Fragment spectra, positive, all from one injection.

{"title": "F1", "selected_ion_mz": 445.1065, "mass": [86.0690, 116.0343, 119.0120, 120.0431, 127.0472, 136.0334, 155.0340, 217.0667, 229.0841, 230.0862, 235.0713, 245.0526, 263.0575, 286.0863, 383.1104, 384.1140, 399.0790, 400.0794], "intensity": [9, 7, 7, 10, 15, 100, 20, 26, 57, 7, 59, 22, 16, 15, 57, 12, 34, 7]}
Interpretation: By mass alone: 116.0343 C4H6NO3+. Formula candidates: C21H21N2O7S+ (87% of fragment height). Elutes at 166 s.

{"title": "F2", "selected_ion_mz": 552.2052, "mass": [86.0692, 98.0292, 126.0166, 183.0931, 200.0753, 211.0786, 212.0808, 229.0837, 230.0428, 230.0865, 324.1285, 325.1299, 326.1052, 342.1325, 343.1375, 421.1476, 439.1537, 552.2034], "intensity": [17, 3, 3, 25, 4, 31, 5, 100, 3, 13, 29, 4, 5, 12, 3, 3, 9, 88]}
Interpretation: Formula candidates: C30H36NO5P2+ (91% of fragment height). Elutes at 166 s.

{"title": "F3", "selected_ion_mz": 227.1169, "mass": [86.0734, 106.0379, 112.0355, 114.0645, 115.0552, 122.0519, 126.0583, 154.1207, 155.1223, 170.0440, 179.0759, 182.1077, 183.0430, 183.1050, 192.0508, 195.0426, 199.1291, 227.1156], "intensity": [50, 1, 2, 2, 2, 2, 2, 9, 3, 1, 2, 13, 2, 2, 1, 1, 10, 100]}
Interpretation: Formula candidates: C14H15N2O+ (33% of fragment height). Elutes at 169 s.

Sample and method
Species named by the depositors: Homo sapiens
MS platform: maXis
Run details: strain: Bifidobacterium longum subsp. longum 44B; medium: tryptic soy broth; setting: anaerobic; material: culture supernatant; extract: SPE, 100% methanol elution; method: C18 reverse phase, positive ESI, maXis Impact HD
Project: HMP cultures full set
